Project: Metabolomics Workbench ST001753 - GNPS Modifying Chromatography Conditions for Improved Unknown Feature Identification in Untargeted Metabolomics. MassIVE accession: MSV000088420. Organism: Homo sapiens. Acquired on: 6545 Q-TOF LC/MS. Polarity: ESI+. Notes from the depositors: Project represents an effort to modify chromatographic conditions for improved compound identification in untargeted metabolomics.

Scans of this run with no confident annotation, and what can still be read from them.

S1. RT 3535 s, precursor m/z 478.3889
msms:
- [46.065, 100, "C2H8N+"]
- [47.069, 5]
- [57.071, 4]
- [60.081, 31, "C3H10N+"]
- [71.086, 4, "C5H11+"]
- [81.070, 2]
- [85.102, 10]
- [86.098, 5]
Annotation: Best ion formula, uncertain: C29H52NO4+. (p = 0.53)

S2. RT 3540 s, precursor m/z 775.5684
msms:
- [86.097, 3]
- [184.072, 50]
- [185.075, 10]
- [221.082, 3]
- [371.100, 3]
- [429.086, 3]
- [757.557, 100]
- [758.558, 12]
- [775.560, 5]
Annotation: Probably PC 34:2;O, C42H80NO9P, as [M+H]+. The selected precursor is its M+1 isotope peak. (p = 0.73)

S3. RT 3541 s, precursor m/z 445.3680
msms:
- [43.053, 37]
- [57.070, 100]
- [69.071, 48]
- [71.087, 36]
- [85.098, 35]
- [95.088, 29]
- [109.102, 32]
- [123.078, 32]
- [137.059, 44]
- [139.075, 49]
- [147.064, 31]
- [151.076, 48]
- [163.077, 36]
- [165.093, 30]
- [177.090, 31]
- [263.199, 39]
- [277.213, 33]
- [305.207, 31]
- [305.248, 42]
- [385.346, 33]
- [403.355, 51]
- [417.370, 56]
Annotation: Composition C29H49O3+; not identified further.

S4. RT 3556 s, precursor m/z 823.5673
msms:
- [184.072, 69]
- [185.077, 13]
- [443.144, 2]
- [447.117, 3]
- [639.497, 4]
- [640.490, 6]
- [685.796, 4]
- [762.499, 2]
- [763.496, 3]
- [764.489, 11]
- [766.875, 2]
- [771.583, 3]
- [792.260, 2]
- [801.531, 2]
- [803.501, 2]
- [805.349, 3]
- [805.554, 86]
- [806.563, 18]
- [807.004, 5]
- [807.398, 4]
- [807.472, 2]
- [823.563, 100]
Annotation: Best ion formula, uncertain: C46H81NO9P+. The selected precursor is its M+1 isotope peak.

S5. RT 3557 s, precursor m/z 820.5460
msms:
- [69.071, 1]
- [86.097, 3]
- [155.087, 2]
- [333.204, 1]
- [480.839, 1]
- [602.801, 1]
- [606.225, 1]
- [637.482, 8]
- [647.405, 1, "C35H61NaO7P+ (loss of C9H19NO2)"]
- [685.175, 1]
- [685.511, 1, "C37H75NaO7P+ (loss of C7H5NO2)"]
- [752.054, 1]
- [752.634, 1]
- [761.468, 24, "C41H71NaO9P+ (loss of C3H9N)"]
- [762.478, 4, "C41H72NaO9P+•"]
- [774.727, 1]
- [775.183, 2]
- [786.585, 1]
- [788.464, 2]
- [814.941, 1]
- [818.943, 1]
- [820.543, 100, "precursor"]
Annotation: Probably PC 36:4;O, C44H80NO9P, as [M+Na]+. Another ion of the same compound would help confirm this. (p = 0.88)

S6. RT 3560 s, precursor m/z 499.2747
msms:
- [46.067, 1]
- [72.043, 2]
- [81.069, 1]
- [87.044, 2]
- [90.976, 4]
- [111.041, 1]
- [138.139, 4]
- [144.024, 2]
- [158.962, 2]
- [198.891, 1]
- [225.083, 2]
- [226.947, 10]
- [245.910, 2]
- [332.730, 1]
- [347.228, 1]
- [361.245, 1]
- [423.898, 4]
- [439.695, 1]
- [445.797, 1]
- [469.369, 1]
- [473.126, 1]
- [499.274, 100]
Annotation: Small ions: 87.044 C4H7O2+, 81.069 C6H9+. No confident formula. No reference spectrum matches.

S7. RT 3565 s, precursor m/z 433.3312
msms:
- [43.055, 19, "C3H7+"]
- [57.070, 65, "C4H9+"]
- [71.086, 100, "C5H11+"]
- [72.089, 4]
- [83.086, 3]
- [85.101, 90, "C6H13+"]
- [99.116, 3]
- [127.146, 2]
- [149.023, 69, "C8H5O3+"]
- [150.024, 5]
- [167.035, 4]
- [184.070, 3]
- [237.079, 6]
- [279.813, 3]
- [313.830, 2]
- [331.181, 2]
Annotation: Ion C27H45O4+, likely [M+H]+ of C27H44O4; structure open. Class: Benzene and substituted derivatives. (p = 0.91).
Chance of each structure for C27H44O4 [M+H]+: CC(C)CCCCCCCOC(=O)c1ccccc1C(=O)OCCCCCCC(C)C (14%); 2-O-decyl 1-O-nonyl benzene-1,2-dicarboxylate, CCCCCCCCCCOC(=O)c1ccccc1C(=O)OCCCCCCCCC (9%); other (77%)

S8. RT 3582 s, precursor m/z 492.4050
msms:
- [46.066, 100, "C2H8N+"]
- [57.070, 12, "C4H9+"]
- [60.081, 3]
- [71.084, 3]
- [74.097, 56, "C4H12N+"]
- [75.100, 2]
- [85.101, 7, "C6H13+"]
- [90.974, 3]
- [102.126, 3]
- [149.021, 3]
- [180.067, 3]
- [473.034, 3]
- [474.456, 3]
- [492.401, 4, "precursor"]
Annotation: Best ion formula, uncertain: C30H54NO4+. (p = 0.59)

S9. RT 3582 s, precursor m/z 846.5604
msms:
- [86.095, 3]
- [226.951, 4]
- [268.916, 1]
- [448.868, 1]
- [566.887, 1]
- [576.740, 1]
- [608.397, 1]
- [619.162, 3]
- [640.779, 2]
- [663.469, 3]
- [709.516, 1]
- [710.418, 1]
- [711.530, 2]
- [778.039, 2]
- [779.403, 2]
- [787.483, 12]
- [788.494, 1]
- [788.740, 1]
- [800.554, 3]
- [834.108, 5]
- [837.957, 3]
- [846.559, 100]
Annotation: A weak lead: PC 38:5;O, C46H82NO9P, [M+Na]+.

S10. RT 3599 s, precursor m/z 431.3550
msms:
- [43.055, 11, "C3H7+"]
- [57.034, 5, "C3H5O+"]
- [57.070, 26, "C4H9+"]
- [69.070, 6, "C5H9+"]
- [71.085, 21, "C5H11+"]
- [83.086, 10, "C6H11+"]
- [85.101, 7, "C6H13+"]
- [95.085, 5, "C7H11+"]
- [109.101, 8, "C8H13+"]
- [111.116, 8, "C8H15+"]
- [151.075, 16, "C9H11O2+"]
- [165.053, 7]
- [165.090, 12, "C10H13O2+"]
- [167.069, 100, "C9H11O3+"]
- [177.090, 5, "C11H13O2+"]
- [193.085, 15, "C11H13O3+"]
- [203.106, 10, "C13H15O2+"]
- [207.101, 12, "C12H15O3+"]
- [217.122, 8, "C14H17O2+"]
- [221.115, 7]
- [235.132, 5, "C14H19O3+ (loss of C14H28)"]
- [431.352, 55, "precursor"]
Annotation: Ion C28H47O3+, likely [M+H]+ of C28H46O3; structure open. Class: Prenol lipids. (p = 0.75).
Chance of each structure for C28H46O3 [M+H]+: CC(=CCC1=C(O)C(C)=C(C)C(=O)C1=O)CCCC(C)CCCC(C)CCCC(C)C (25%); CC1=C(C)C2=C(CCC(C)(CCCC(C)CCCC(C)CCCC(C)C)O2)C(=O)C1=O (19%); 2-hexadecyl-2,7,8-trimethyl-3,4-dihydrochromene-5,6-dione, CCCCCCCCCCCCCCCCC1(C)CCC2=C(O1)C(C)=C(C)C(=O)C2=O (3%); other (53%)

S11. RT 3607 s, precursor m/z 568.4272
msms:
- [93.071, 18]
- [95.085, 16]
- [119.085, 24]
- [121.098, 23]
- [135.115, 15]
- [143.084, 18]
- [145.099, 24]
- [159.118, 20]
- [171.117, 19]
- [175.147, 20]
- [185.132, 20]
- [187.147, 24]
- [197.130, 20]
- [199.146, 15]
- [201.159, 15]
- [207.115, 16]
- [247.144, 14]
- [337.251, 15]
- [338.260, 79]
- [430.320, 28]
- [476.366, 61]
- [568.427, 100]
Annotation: Small ions: 171.117 C13H15+, 119.085 C9H11+, 95.085 C7H11+. No confident formula. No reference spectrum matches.

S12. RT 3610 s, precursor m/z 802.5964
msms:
- [184.072, 69, "C5H15NO4P+"]
- [185.074, 3]
- [784.584, 100, "C44H83NO8P+ (loss of H2O)"]
- [785.588, 19]
- [802.590, 5, "precursor"]
Annotation: Ion C44H85NO9P+, likely [M+H]+ of C44H84NO9P; structure open. Class: Glycerophospholipids. (p = 0.80)

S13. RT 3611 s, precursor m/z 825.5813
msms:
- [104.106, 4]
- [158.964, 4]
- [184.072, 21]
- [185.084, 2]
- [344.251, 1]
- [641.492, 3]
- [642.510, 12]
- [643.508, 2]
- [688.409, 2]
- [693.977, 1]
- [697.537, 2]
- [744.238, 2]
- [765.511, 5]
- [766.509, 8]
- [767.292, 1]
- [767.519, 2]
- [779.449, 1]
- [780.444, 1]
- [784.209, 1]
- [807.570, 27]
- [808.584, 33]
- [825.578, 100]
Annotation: Losses from the precursor: H2O to 807.570, C3H9N to 766.509. Small ions: 104.106 C5H14NO+. No confident formula. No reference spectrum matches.

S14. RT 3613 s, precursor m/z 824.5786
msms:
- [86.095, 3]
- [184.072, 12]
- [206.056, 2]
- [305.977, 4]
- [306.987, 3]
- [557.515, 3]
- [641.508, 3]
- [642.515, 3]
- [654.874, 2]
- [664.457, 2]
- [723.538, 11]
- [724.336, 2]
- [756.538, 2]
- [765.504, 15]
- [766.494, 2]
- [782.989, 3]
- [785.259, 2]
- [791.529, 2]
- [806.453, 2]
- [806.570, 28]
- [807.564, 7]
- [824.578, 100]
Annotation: Best ion formula, uncertain: C44H84NNaO9P+. Another ion of the same compound would help confirm this.

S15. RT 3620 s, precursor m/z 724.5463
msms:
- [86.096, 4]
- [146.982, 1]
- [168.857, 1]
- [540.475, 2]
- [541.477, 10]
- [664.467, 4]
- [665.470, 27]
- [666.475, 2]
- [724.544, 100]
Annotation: Losses from the precursor: C3H9N to 665.470. Small ions: 86.096 C5H12N+. Often a marker: 86.096 (leucine or isoleucine immonium); isomers are possible. No confident formula. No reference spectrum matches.

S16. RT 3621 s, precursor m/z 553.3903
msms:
- [263.200, 2]
- [313.180, 74, "C15H30NaO3S+"]
- [314.182, 7]
- [419.392, 2]
- [420.383, 2]
- [553.387, 100, "precursor"]
Annotation: Ion C30H58NaO5S+, likely [M+Na]+ of C30H58O5S; structure open. (p = 0.71).
Chance of each structure for C30H58O5S [M+Na]+: Didodecyl 3,3'-sulphinylbispropionate, CCCCCCCCCCCCOC(=O)CC[S+]([O-])CCC(=O)OCCCCCCCCCCCC (37%); other (63%)

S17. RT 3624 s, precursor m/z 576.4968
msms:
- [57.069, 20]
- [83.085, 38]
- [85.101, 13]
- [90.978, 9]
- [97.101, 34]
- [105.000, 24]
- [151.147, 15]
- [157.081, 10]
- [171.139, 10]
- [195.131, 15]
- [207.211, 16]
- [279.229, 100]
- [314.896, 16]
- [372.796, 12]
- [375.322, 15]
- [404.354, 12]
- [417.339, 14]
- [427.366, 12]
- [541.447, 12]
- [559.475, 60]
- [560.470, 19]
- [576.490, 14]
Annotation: Small ions: 171.139 C10H19O2+, 97.101 C7H13+, 85.101 C6H13+, 83.085 C6H11+, 57.069 C4H9+. No confident formula. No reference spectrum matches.

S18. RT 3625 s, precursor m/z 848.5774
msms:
- [86.095, 5, "C5H12N+"]
- [146.981, 2, "C2H5NaO4P+"]
- [186.222, 5, "C12H28N+"]
- [187.221, 2]
- [226.946, 2]
- [665.508, 6]
- [666.496, 2]
- [702.471, 1]
- [718.962, 1]
- [723.538, 2]
- [780.454, 1]
- [780.504, 3]
- [780.541, 2]
- [789.501, 27, "C43H75NaO9P+ (loss of C3H9N)"]
- [790.093, 1]
- [790.264, 1]
- [790.507, 3]
- [791.744, 1]
- [794.201, 2]
- [829.505, 1]
- [839.003, 1]
- [848.575, 100, "precursor"]
Annotation: Probably PC 38:4;O, C46H84NO9P, as [M+Na]+. (p = 0.76)

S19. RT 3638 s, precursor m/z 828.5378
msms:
- [146.981, 7]
- [184.073, 46, "C5H15NO4P+"]
- [206.055, 5]
- [388.185, 13]
- [500.305, 5]
- [559.322, 5, "C25H52O11P+"]
- [613.345, 6]
- [624.374, 6]
- [625.385, 6, "C34H58O8P+"]
- [628.389, 6]
- [643.416, 5, "C31H64O11P+ (loss of C13H15N)"]
- [669.378, 13, "C35H58O10P+ (loss of C9H21NO)"]
- [672.420, 9, "C35H63NO9P+ (loss of C9H16O2)"]
- [682.441, 6, "C37H65NO8P+ (loss of C7H14O3)"]
- [683.448, 100]
- [684.452, 21]
- [723.458, 6, "C40H68O9P+ (loss of C4H11NO2)"]
- [728.447, 16, "C38H67NO10P+ (loss of C6H12O)"]
- [782.529, 12, "C43H77NO9P+ (loss of CH2O2)"]
- [810.597, 62]
- [811.604, 8]
- [828.548, 18]
Annotation: Best ion formula, uncertain: C44H79NO11P+. (p = 0.51).
Chance of each structure for C44H78NO11P [M+H]+: CCCCCC=CCC1C(=CC2OC2CCCC(=O)OC(COC(=O)CCCCCCCCCCCCCCC)COP(=O)([O-])OCC[N+](C)(C)C)C(=O)CC1O (45%); other (55%)

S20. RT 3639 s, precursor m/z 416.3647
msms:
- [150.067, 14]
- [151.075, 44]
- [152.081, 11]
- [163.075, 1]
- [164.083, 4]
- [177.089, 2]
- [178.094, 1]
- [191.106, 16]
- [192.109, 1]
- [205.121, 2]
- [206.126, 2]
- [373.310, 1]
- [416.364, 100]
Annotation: Formula candidates: C24H51NO2P+ 0.11. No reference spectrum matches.

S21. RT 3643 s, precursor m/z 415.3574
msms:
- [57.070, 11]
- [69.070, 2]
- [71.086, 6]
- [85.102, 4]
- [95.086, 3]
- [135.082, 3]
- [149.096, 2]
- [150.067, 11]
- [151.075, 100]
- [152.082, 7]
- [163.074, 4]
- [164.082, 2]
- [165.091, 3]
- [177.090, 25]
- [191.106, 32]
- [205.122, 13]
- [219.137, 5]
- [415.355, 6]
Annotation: Formula candidates: C28H47O2+ 0.85. Assuming C28H47O2+: fragments: 219.137 C14H19O2+, 205.122 C13H17O2+, 191.106 C12H15O2+, 177.090 C11H13O2+, 151.075 C9H11O2+, 85.102 C6H13+, 71.086 C5H11+, 57.070 C4H9+. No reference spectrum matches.

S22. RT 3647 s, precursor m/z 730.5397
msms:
- [184.073, 100, "C5H15NO4P+"]
- [185.076, 2]
- [730.537, 65, "precursor"]
Annotation: Probably PC 32:2, C40H76NO8P, as [M+H]+. (p = 0.82)
